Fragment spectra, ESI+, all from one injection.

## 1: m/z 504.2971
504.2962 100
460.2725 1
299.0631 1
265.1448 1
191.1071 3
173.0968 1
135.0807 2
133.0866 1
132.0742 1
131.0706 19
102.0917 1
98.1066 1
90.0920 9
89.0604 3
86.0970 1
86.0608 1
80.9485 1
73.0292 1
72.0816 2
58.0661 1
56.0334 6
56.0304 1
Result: Best ion formula, uncertain: C28H42NO7+. (p = 0.62). Elutes at 3.4 min.
Peak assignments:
m/z 72.0816 C4H10N+
m/z 90.0920 C4H12NO+
m/z 131.0706 C6H11O3+
m/z 135.0807 C9H11O+
m/z 173.0968 C12H13O+
m/z 191.1071 C12H15O2+
m/z 504.2962 precursor

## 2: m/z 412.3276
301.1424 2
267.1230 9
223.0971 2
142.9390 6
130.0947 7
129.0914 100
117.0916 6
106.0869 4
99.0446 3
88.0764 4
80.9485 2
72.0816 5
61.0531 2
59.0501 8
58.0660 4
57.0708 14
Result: Fragments with one fitting formula: 129.0914 C7H13O2+, 117.0916 C6H13O2+, 59.0501 C3H7O+, 57.0708 C4H9+. No formula scored well. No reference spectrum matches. Elutes at 3.4 min.

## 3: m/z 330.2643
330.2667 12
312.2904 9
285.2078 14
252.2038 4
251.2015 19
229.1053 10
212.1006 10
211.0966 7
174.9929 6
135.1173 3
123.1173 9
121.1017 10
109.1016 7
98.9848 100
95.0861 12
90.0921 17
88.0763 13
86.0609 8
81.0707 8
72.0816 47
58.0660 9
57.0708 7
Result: Best ion formula, uncertain: C18H36NO4+. (p = 0.78). Elutes at 3.4 min.
Peak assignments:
m/z 57.0708 C4H9+
m/z 58.0660 C3H8N+
m/z 72.0816 C4H10N+
m/z 81.0707 C6H9+
m/z 86.0609 C4H8NO+
m/z 88.0763 C4H10NO+
m/z 90.0921 C4H12NO+
m/z 95.0861 C7H11+
m/z 109.1016 C8H13+
m/z 121.1017 C9H13+
m/z 123.1173 C9H15+
m/z 251.2015 C16H27O2+ loss of C2H9NO2
m/z 285.2078 C16H29O4+ loss of C2H7N
m/z 330.2667 precursor

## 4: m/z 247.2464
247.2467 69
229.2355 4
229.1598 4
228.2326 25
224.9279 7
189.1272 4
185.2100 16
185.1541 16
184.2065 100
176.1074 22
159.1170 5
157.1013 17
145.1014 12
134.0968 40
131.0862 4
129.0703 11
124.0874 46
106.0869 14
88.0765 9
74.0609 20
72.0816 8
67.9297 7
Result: Best ion formula, uncertain: C14H32NO2+. The selected precursor is its M+1 isotope peak. Elutes at 3.5 min.

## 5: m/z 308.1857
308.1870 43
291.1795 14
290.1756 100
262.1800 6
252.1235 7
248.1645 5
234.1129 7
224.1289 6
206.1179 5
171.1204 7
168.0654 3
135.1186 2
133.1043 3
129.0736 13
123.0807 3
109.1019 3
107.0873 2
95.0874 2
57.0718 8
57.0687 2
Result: Best ion formula, uncertain: C17H26NO4+. (p = 0.59). Elutes at 3.8 min.
Peak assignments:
m/z 206.1179 C12H16NO2+
m/z 224.1289 C12H18NO3+ loss of C5H8O
m/z 234.1129 C13H16NO3+ loss of C4H10O
m/z 248.1645 C15H22NO2+ loss of C2H4O2
m/z 252.1235 C13H18NO4+ loss of C4H8
m/z 290.1756 C17H24NO3+ loss of H2O
m/z 308.1870 precursor

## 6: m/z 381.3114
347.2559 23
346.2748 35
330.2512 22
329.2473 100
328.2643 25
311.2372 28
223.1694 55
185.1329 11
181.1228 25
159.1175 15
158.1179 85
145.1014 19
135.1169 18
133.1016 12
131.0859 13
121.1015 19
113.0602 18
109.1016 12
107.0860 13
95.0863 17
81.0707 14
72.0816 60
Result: Mass differences fit H2O + NH3 to 346.2748. Fragments with one fitting formula: 159.1175 C12H15+, 145.1014 C11H13+, 135.1169 C10H15+, 133.1016 C10H13+, 131.0859 C10H11+, 121.1015 C9H13+, 113.0602 C6H9O2+, 109.1016 C8H13+, 107.0860 C8H11+, 95.0863 C7H11+, 81.0707 C6H9+, 72.0816 C4H10N+. No formula scored well. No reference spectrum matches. Elutes at 3.8 min.

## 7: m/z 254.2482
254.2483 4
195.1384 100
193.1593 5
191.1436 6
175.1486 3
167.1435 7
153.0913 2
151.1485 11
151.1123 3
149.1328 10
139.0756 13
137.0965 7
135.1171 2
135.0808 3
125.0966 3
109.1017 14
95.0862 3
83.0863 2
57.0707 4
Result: Ion formula C16H32NO+; adduct and structure open. Another ion of the same compound would help confirm this. Much of the strong signal is not assigned to this ion. Elutes at 3.8 min.

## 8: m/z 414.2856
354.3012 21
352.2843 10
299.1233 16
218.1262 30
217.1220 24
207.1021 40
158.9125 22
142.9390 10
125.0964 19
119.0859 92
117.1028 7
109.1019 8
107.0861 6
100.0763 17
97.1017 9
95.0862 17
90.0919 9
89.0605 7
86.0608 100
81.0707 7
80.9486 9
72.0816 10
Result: Best ion formula, uncertain: C22H40NO6+. (p = 0.55). Elutes at 3.8 min.
Peak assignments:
m/z 81.0707 C6H9+
m/z 95.0862 C7H11+
m/z 97.1017 C7H13+
m/z 107.0861 C8H11+
m/z 109.1019 C8H13+
m/z 119.0859 C9H11+
m/z 125.0964 C8H13O+
m/z 207.1021 C12H15O3+

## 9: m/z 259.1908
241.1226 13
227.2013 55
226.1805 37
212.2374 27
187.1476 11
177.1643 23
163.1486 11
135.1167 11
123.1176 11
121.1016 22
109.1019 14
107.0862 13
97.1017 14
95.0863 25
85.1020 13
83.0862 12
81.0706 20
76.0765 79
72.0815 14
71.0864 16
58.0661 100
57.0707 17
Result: C14H27O4+; most likely C14H26O4 as [M+H]+. No structure assigned. Elutes at 3.9 min.

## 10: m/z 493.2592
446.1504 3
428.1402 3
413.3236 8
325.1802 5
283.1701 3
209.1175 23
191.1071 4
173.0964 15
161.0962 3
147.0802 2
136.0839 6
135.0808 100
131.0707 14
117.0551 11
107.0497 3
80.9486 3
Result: C30H37O6+; most likely C30H36O6 as [M+H]+. No structure assigned. (p = 0.90). Elutes at 4.0 min.
Ranked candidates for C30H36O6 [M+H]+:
C=C(C)c1ccc(OCC(O)COc2ccc(C(C)(C)c3ccc(OCC(O)CO)cc3)cc2)cc1 (in silico) (0.18)
not listed (0.82)
Peak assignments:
m/z 117.0551 C5H9O3+
m/z 131.0707 C6H11O3+
m/z 135.0808 C9H11O+
m/z 173.0964 C12H13O+
m/z 209.1175 C12H17O3+
m/z 325.1802 C21H25O3+

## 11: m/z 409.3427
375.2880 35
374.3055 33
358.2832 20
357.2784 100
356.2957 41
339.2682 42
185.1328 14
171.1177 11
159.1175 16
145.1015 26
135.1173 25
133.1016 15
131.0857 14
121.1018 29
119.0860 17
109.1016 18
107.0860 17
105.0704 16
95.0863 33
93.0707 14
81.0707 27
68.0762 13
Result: Best ion formula, uncertain: C24H45N2O3+. (p = 0.81). Elutes at 4.0 min.
Peak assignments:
m/z 81.0707 C6H9+
m/z 93.0707 C7H9+
m/z 95.0863 C7H11+
m/z 105.0704 C8H9+
m/z 107.0860 C8H11+
m/z 109.1016 C8H13+
m/z 119.0860 C9H11+
m/z 121.1018 C9H13+
m/z 131.0857 C10H11+
m/z 133.1016 C10H13+
m/z 135.1173 C10H15+
m/z 145.1015 C11H13+
m/z 159.1175 C12H15+
m/z 171.1177 C13H15+
m/z 185.1328 C14H17+
m/z 356.2957 C24H38NO+ loss of 2 H2O + NH3
m/z 374.3055 C24H40NO2+ loss of H2O + NH3

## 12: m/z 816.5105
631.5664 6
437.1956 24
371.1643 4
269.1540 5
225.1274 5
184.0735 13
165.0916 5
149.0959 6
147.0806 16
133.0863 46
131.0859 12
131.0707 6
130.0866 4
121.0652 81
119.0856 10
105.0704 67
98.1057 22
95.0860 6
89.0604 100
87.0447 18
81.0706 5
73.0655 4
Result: Fragments with one fitting formula: 133.0863 C6H13O3+, 131.0859 C10H11+, 131.0707 C6H11O3+, 121.0652 C8H9O+, 119.0856 C9H11+, 105.0704 C8H9+, 95.0860 C7H11+, 89.0604 C4H9O2+, 87.0447 C4H7O2+, 81.0706 C6H9+. Often a marker: 133.0863 (polyethylene glycol unit), 89.0604 (polyethylene glycol unit); isomers are possible. No formula scored well. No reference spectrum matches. Elutes at 4.1 min.

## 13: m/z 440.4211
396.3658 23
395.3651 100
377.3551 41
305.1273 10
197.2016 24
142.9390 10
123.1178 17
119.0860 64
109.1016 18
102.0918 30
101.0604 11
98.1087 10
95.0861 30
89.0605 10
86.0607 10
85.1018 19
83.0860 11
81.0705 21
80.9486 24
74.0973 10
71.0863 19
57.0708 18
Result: Mass differences fit C2H7N to 395.3651. Fragments with one fitting formula: 123.1178 C9H15+, 119.0860 C9H11+, 109.1016 C8H13+, 102.0918 C5H12NO+, 101.0604 C5H9O2+, 95.0861 C7H11+, 89.0605 C4H9O2+, 86.0607 C4H8NO+, 85.1018 C6H13+, 83.0860 C6H11+, 81.0705 C6H9+, 74.0973 C4H12N+, 71.0863 C5H11+, 57.0708 C4H9+. Candidate ion formulas, none certain: C26H54N3O2+ (83% of fragment height). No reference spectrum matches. Elutes at 4.1 min.

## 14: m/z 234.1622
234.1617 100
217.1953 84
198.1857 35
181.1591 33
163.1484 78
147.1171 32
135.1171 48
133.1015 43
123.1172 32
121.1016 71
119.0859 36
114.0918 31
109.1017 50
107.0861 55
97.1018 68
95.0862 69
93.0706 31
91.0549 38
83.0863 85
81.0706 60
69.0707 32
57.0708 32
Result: Mass differences fit HCl to 198.1857. Fragments with one fitting formula: 163.1484 C12H19+, 147.1171 C11H15+, 135.1171 C10H15+, 133.1015 C10H13+, 123.1172 C9H15+, 121.1016 C9H13+, 119.0859 C9H11+, 114.0918 C6H12NO+, 109.1017 C8H13+, 107.0861 C8H11+, 97.1018 C7H13+, 95.0862 C7H11+, 93.0706 C7H9+, 91.0549 C7H7+, 83.0863 C6H11+, 81.0706 C6H9+, 69.0707 C5H9+, 57.0708 C4H9+. Often a marker: 91.0549 (benzyl or tropylium); isomers are possible. No formula scored well. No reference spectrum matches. Elutes at 4.2 min.

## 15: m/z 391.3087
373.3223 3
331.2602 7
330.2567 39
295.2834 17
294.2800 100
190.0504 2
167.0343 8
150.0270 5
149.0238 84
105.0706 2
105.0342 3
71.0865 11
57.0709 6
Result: Fragments with one fitting formula: 71.0865 C5H11+, 57.0709 C4H9+. No formula scored well. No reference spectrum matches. Elutes at 4.2 min.

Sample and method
Source: Mus musculus
Instrument: Q Exactive Plus
Study design: Neuro-2a cells were exposed to the neonicotinoids imidacloprid and acetamiprid at two doses, alongside untreated controls. Non-targeted lipidomics and metabolomics were used to assess changes in cellular profiles.
Sample: material: cells; treatment: imidacloprid; strain: Neuro-2a
Data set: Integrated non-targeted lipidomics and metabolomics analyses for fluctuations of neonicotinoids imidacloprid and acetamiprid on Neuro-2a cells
